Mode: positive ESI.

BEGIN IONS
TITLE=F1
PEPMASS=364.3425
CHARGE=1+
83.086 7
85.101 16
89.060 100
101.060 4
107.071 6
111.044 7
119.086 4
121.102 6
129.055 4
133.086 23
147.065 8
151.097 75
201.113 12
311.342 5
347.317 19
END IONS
[M+NH4]+ of C20H42O4; a weak lead is 2-[2-(2-tetradecoxyethoxy)ethoxy]ethanol, CCCCCCCCCCCCCCOCCOCCOCCO or something close to it. Class: Organooxygen compounds. Estimated probability 0.60. Retention time: 710 s.
Peaks: 83.086 C6H11+; 85.101 C6H13+; 101.060 C5H9O2+; 107.071 C4H11O3+; 119.086 C9H11+; 121.102 C9H13+; 151.097 C6H15O4+; 347.317 C20H43O4+ loss of NH3
Ranked candidates for C20H42O4 [M+NH4]+: 2-[2-(2-tetradecoxyethoxy)ethoxy]ethanol, CCCCCCCCCCCCCCOCCOCCOCCO (0.60); not listed (0.40)

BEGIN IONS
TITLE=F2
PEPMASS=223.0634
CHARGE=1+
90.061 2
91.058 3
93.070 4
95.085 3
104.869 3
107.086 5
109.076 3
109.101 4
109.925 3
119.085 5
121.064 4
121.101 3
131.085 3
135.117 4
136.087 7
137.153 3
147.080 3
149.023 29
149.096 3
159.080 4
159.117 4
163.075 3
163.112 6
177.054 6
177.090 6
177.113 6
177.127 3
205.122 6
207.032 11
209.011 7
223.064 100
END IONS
Fragments with one fitting formula: 136.087 C7H10N3+, 119.085 C9H11+, 109.076 C6H9N2+, 107.086 C8H11+, 93.070 C7H9+. No formula scored well. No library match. Retention time: 697 s.

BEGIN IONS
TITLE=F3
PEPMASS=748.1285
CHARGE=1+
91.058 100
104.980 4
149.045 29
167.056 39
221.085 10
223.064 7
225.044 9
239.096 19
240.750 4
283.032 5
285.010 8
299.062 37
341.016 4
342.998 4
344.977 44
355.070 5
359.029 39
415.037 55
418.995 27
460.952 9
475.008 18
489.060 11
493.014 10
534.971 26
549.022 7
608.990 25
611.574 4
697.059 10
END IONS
Reads as siloxane background ion. Estimated probability 0.95. Retention time: 705 s.

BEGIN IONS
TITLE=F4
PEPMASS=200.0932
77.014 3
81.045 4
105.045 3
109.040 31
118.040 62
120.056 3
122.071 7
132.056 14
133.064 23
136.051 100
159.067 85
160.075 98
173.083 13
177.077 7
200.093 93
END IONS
Composition C10H10N5+; not identified further. Estimated probability 0.93. Retention time: 711 s.
Peaks: 81.045 C4H5N2+; 118.040 C6H4N3+ loss of C4H6N2; 122.071 C6H8N3+ loss of C4H2N2; 132.056 C7H6N3+ loss of C3H4N2; 133.064 C7H7N3+•; 159.067 C8H7N4+ loss of C2H3N; 160.075 C8H8N4+•; 173.083 C9H9N4+ loss of HCN; 200.093 C10H10N5+ precursor

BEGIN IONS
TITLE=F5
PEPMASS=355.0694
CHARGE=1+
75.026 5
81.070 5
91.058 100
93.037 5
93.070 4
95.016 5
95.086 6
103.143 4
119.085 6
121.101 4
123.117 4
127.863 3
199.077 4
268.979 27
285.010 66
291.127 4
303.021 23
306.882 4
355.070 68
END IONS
Reads as siloxane background ion. Estimated probability 0.95. Retention time: 698 s.

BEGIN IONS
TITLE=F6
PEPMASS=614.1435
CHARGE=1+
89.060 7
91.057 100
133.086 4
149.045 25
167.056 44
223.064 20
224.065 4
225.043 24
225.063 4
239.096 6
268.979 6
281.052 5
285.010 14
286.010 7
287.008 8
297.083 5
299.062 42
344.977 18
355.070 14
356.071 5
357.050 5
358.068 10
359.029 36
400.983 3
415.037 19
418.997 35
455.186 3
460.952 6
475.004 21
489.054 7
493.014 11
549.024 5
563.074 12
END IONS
Reads as siloxane background ion. Estimated probability 0.95. Retention time: 697 s.

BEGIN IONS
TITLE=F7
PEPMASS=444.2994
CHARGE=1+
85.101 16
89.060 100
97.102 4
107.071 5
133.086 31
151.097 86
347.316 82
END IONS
[M+NH4]+ of C20H42O7S; probably 2-[2-(2-tetradecoxyethoxy)ethoxy]ethyl hydrogen sulfate, CCCCCCCCCCCCCCOCCOCCOCCOS(=O)(=O)O or a near isomer. Estimated probability 0.72. Retention time: 710 s.
Peaks: 85.101 C6H13+; 89.060 C4H9O2+; 107.071 C4H11O3+; 133.086 C6H13O3+; 151.097 C6H15O4+; 347.316 C20H43O4+ loss of H3NO3S
Ranked candidates for C20H42O7S [M+NH4]+: 2-[2-(2-tetradecoxyethoxy)ethoxy]ethyl hydrogen sulfate, CCCCCCCCCCCCCCOCCOCCOCCOS(=O)(=O)O (0.72); not listed (0.28)

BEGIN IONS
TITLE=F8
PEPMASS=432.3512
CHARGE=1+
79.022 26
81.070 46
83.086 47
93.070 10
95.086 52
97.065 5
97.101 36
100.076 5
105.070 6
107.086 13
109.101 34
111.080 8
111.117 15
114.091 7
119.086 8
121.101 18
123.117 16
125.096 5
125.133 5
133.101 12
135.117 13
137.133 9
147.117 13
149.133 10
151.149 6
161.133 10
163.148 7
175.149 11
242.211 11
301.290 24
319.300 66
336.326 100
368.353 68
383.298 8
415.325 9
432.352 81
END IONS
Ion formula probably C24H50NO3S+. Estimated probability 0.76. Retention time: 716 s.
Peaks: 79.022 C2H7OS+; 81.070 C6H9+; 83.086 C6H11+; 93.070 C7H9+; 95.086 C7H11+; 97.065 C6H9O+; 97.101 C7H13+; 100.076 C5H10NO+; 105.070 C8H9+; 107.086 C8H11+; 109.101 C8H13+; 111.080 C7H11O+; 111.117 C8H15+; 114.091 C6H12NO+; 119.086 C9H11+; 121.101 C9H13+; 123.117 C9H15+; 125.096 C8H13O+; 125.133 C9H17+; 133.101 C10H13+; 135.117 C10H15+; 137.133 C10H17+; 147.117 C11H15+; 149.133 C11H17+; 151.149 C11H19+; 161.133 C12H17+; 163.148 C12H19+; 175.149 C13H19+; 242.211 C14H28NO2+; 301.290 C22H37+; 319.300 C22H39O+; 336.326 C22H42NO+ loss of C2H8O2S; 368.353 C23H46NO2+ loss of CH4OS; 383.298 C23H43O2S+ loss of CH7NO; 415.325 C24H47O3S+ loss of NH3; 432.352 C24H50NO3S+ precursor

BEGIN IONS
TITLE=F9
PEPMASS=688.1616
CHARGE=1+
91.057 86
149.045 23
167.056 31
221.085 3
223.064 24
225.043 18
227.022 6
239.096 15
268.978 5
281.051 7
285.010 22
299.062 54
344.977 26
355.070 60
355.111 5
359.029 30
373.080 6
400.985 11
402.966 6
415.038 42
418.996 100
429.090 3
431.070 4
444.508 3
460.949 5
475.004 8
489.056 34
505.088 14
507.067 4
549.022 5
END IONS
Reads as siloxane background ion. Estimated probability 0.95. Retention time: 700 s.

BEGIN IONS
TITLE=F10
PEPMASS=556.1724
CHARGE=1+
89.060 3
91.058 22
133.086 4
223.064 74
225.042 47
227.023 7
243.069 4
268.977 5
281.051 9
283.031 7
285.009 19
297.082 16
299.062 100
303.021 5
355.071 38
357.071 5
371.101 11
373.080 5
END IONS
Reads as siloxane background ion. Estimated probability 0.95. Retention time: 703 s.

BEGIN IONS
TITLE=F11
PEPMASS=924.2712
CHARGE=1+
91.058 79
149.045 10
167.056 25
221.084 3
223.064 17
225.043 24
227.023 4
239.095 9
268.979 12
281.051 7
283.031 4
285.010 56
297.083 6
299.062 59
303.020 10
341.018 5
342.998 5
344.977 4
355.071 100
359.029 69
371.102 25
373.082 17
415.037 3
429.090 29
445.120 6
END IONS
Reads as siloxane background ion. Estimated probability 0.95. Retention time: 712 s.

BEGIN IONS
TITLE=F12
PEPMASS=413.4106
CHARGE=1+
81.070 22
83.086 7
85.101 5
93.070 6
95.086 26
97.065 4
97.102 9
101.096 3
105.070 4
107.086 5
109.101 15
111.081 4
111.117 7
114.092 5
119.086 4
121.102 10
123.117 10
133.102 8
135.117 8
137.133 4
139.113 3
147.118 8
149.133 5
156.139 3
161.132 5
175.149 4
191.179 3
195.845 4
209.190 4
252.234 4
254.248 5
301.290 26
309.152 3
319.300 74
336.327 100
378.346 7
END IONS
Fragments with one fitting formula: 161.132 C12H17+, 135.117 C10H15+, 123.117 C9H15+, 121.102 C9H13+, 109.101 C8H13+, 97.102 C7H13+, 95.086 C7H11+, 93.070 C7H9+, 83.086 C6H11+, 81.070 C6H9+. Tentative formulas, best first: C25H53N2O2+ 0.32. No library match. Retention time: 709 s.

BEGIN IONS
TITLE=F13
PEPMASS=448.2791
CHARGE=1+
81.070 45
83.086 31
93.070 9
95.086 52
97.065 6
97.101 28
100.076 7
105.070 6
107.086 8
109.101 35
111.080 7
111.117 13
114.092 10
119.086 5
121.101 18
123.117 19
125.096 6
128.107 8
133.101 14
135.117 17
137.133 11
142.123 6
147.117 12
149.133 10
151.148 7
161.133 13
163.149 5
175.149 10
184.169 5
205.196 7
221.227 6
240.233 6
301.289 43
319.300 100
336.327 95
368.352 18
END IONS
Fragments with one fitting formula: 163.149 C12H19+, 161.133 C12H17+, 151.148 C11H19+, 149.133 C11H17+, 147.117 C11H15+, 142.123 C8H16NO+, 137.133 C10H17+, 135.117 C10H15+, 133.101 C10H13+, 128.107 C7H14NO+, 125.096 C8H13O+, 123.117 C9H15+, 121.101 C9H13+, 119.086 C9H11+, 114.092 C6H12NO+, 111.117 C8H15+, 111.080 C7H11O+, 109.101 C8H13+, 107.086 C8H11+, 105.070 C8H9+, 100.076 C5H10NO+, 97.101 C7H13+, 97.065 C6H9O+, 95.086 C7H11+, 93.070 C7H9+, 83.086 C6H11+, 81.070 C6H9+. No formula scored well. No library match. Retention time: 712 s.

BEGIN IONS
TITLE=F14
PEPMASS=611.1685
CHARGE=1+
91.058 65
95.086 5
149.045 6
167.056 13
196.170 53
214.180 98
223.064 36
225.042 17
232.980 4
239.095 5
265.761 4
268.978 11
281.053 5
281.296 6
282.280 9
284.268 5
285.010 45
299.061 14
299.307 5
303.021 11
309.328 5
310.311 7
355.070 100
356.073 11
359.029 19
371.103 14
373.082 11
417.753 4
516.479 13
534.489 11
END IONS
Reads as siloxane background ion. This scan alone may not settle the call. Estimated probability 0.93. Retention time: 699 s.

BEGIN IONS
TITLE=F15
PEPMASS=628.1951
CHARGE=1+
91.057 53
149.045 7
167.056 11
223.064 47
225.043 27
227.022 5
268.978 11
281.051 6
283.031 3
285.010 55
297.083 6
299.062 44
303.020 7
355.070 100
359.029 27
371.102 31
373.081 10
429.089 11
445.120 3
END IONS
Reads as siloxane background ion. Estimated probability 0.95. Retention time: 698 s.

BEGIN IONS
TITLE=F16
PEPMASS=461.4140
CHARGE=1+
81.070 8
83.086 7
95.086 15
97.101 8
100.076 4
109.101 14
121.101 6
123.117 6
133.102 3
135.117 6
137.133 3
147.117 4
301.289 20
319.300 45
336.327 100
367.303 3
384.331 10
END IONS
Fragments with one fitting formula: 135.117 C10H15+, 123.117 C9H15+, 121.101 C9H13+, 109.101 C8H13+, 97.101 C7H13+, 95.086 C7H11+, 83.086 C6H11+, 81.070 C6H9+. No formula scored well. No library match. Retention time: 717 s.

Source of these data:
Source given for the study: environmental samples
MS platform: Q Exactive
Study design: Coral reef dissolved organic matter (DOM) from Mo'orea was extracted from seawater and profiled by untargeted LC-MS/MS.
Material: seawater DOM (PPL extract)
Setting: coral reef, Mo'orea
Method: Q Exactive LC-MS/MS, PPL extract
Data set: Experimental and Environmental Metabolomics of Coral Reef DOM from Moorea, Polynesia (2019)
